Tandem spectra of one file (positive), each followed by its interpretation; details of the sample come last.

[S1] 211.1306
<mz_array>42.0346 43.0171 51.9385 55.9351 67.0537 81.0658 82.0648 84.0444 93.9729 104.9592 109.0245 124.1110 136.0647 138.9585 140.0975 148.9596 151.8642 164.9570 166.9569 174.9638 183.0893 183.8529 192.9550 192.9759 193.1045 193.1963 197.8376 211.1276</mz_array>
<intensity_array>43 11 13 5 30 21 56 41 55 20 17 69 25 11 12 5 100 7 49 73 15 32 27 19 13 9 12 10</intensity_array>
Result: By mass alone: 67.0537 C5H7+, 43.0171 C2H3O+.

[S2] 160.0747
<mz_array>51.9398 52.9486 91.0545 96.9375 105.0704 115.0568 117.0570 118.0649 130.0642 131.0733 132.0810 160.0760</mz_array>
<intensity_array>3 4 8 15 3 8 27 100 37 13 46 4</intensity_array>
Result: Likely Indole-3-acetaldehyde, O=CCc1c[nH]c2ccccc12 or a close isomer (C10H9NO, [M+H]+). Likely class: Indoles and derivatives.
Structure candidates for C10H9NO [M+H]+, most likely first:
  0.38 Indole-3-acetaldehyde, O=CCc1c[nH]c2ccccc12
  0.62 something else
Fragment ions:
  160.0760: C10H10NO+ precursor
  132.0810: C9H10N+
  131.0733: C9H9N+•
  130.0642: C9H8N+
  118.0649: C8H8N+
  117.0570: C8H7N+•
  91.0545: C7H7+

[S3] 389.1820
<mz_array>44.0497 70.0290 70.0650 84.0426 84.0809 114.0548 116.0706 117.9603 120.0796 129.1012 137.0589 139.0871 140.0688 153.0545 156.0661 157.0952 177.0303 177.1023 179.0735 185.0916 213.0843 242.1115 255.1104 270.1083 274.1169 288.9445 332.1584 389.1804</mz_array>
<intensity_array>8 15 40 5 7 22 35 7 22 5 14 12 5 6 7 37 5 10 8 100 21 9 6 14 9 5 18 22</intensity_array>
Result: Best ion formula, uncertain: C19H25N4O5+.
Structure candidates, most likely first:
  0.07 NCC(=O)NC(Cc1ccccc1)C(=O)NC(CO)C(=O)N1CCCC1C(=O)O as [M+H-H2O]+
  0.05 O=C1NCC(=O)N2CCCC2C(=O)NC(CO)C(=O)NC1Cc1ccccc1 as [M+H]+ (in silico)
  0.03 NC(Cc1ccccc1)C(=O)NCC(=O)NC(CO)C(=O)N1CCCC1C(=O)O as [M+H-H2O]+ (in silico)
  0.85 something else
Fragment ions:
  389.1804: C19H25N4O5+ precursor
  332.1584: C17H22N3O4+
  274.1169: C14H16N3O3+
  270.1083: C11H16N3O5+
  185.0916: C8H13N2O3+
  177.1023: C10H13N2O+
  156.0661: C7H10NO3+
  153.0545: C8H9O3+
  139.0871: C7H11N2O+
  137.0589: C8H9O2+
  129.1012: C6H13N2O+
  120.0796: C8H10N+
  116.0706: C5H10NO2+
  114.0548: C5H8NO2+
  84.0809: C5H10N+
  70.0650: C4H8N+
  70.0290: C3H4NO+
  44.0497: C2H6N+

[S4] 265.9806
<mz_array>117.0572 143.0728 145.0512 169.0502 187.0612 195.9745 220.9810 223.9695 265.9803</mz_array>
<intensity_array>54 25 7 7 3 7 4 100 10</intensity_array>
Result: Ion C11H9BrNO2+, likely [M+H]+ of C11H8BrNO2; structure open.
Fragment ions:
  265.9803: C11H9BrNO2+ precursor
  223.9695: C9H7BrNO+
  195.9745: C8H7BrN+
  143.0728: C10H9N+•
  117.0572: C8H7N+•

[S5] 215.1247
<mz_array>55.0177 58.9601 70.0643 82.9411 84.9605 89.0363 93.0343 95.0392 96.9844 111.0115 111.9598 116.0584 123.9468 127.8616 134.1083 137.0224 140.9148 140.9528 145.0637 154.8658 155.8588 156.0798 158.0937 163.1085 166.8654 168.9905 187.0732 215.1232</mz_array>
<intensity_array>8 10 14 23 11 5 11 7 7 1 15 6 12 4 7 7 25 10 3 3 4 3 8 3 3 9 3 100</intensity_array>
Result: By mass alone: 70.0643 C4H8N+.

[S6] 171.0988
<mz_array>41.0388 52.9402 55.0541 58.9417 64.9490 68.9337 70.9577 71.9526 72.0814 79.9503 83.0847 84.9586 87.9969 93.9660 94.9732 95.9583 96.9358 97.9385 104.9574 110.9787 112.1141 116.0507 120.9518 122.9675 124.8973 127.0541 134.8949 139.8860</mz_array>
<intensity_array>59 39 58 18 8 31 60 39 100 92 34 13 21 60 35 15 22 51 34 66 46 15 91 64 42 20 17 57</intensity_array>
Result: By mass alone: 83.0847 C6H11+.

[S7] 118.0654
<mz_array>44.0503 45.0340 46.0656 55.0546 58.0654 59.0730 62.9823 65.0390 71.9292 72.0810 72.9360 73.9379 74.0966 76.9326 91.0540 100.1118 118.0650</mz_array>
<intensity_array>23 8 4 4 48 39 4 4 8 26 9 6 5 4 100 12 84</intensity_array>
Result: Best ion formula, uncertain: C8H8N+. This spectrum alone may not be enough to confirm it.

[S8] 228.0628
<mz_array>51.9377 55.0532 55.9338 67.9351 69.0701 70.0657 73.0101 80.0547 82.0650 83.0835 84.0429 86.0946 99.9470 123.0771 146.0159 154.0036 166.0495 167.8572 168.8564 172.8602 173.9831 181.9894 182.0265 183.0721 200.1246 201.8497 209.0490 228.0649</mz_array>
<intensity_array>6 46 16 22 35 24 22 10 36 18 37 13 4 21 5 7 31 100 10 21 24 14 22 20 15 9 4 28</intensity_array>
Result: By mass alone: 82.0650 C5H8N+, 69.0701 C5H9+.

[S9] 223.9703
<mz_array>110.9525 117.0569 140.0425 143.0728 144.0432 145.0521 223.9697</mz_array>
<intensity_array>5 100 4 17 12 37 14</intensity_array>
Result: Ion C9H7BrNO+, likely [M+H]+ of C9H6BrNO; structure open. This spectrum alone may not be enough to confirm it.
Fragment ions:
  223.9697: C9H7BrNO+ precursor
  145.0521: C9H7NO+•
  144.0432: C9H6NO+
  117.0569: C8H7N+•

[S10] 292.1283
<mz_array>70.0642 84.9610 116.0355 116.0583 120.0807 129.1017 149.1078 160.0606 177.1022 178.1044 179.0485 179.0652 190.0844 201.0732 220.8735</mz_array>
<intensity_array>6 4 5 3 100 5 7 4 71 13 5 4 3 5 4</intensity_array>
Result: By mass alone: 129.1017 C6H13N2O+, 120.0807 C8H10N+. Ranked ion formulas (unconfirmed): C14H18N3O4+ (score 0.10, explains 55%).

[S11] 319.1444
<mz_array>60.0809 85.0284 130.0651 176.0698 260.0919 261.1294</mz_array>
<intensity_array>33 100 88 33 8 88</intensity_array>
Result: By mass alone: 130.0651 C9H8N+, 85.0284 C4H5O2+, 60.0809 C3H10N+.

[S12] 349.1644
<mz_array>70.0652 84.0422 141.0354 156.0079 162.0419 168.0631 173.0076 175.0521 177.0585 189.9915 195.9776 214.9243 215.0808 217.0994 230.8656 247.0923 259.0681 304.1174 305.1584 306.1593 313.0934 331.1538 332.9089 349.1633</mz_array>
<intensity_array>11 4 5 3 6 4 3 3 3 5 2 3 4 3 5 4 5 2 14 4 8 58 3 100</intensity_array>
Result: Mass differences fit H2O to 331.1538. By mass alone: 70.0652 C4H8N+.

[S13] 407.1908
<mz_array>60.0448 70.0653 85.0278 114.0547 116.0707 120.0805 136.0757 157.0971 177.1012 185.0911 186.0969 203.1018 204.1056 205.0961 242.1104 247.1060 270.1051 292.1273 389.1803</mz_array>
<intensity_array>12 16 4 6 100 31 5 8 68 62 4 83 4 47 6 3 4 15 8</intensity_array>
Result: By mass alone: 157.0971 C7H13N2O2+, 136.0757 C8H10NO+, 120.0805 C8H10N+, 116.0707 C5H10NO2+, 114.0547 C5H8NO2+, 70.0653 C4H8N+, 60.0448 C2H6NO+.

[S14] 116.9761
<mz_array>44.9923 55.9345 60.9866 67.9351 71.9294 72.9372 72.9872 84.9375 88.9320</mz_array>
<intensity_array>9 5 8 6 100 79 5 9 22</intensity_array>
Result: Likely inorganic or metal-containing ion.

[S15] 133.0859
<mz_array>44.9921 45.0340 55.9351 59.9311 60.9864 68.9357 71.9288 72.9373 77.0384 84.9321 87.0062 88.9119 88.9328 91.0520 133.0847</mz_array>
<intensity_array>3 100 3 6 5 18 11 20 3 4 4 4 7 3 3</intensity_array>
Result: Ion C6H13O3+, likely [M+H]+ of C6H12O3; structure open.
Structure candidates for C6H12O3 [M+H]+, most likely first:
  0.37 Paraldehyde, CC1OC(C)OC(C)O1
  0.63 something else
Fragment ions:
  133.0847: C6H13O3+ precursor
  45.0340: C2H5O+

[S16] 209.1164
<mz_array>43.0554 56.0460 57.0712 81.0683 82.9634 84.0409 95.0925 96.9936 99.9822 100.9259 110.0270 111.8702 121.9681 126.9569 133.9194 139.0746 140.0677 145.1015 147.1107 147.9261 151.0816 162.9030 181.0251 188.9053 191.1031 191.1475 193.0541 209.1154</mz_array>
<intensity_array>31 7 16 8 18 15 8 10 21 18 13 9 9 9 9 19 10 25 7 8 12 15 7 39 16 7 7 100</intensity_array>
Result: By mass alone: 145.1015 C11H13+.

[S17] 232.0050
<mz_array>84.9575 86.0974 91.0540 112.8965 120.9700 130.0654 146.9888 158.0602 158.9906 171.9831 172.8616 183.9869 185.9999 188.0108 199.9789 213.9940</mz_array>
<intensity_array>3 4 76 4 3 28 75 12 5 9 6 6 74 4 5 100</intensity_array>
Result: Mass differences fit H2O to 213.9940, CH2O2 to 185.9999.

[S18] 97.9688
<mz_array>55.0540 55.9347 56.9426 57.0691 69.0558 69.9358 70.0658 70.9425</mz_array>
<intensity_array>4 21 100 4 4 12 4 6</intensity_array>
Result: Likely inorganic or metal-containing ion.

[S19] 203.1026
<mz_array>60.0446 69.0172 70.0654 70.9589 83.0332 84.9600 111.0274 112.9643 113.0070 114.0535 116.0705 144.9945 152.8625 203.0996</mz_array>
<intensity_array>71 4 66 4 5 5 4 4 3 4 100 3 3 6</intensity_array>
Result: Best ion formula, uncertain: C8H15N2O4+. This spectrum alone may not be enough to confirm it.
Structure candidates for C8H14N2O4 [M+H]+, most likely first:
  0.44 Ser-Pro, NC(CO)C(=O)N1CCCC1C(=O)O
  0.56 something else
Fragment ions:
  116.0705: C5H10NO2+
  70.0654: C4H8N+
  60.0446: C2H6NO+

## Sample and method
Organism or sample type: Homo sapiens
Mass spectrometer: 6545 Q-TOF LC/MS
Study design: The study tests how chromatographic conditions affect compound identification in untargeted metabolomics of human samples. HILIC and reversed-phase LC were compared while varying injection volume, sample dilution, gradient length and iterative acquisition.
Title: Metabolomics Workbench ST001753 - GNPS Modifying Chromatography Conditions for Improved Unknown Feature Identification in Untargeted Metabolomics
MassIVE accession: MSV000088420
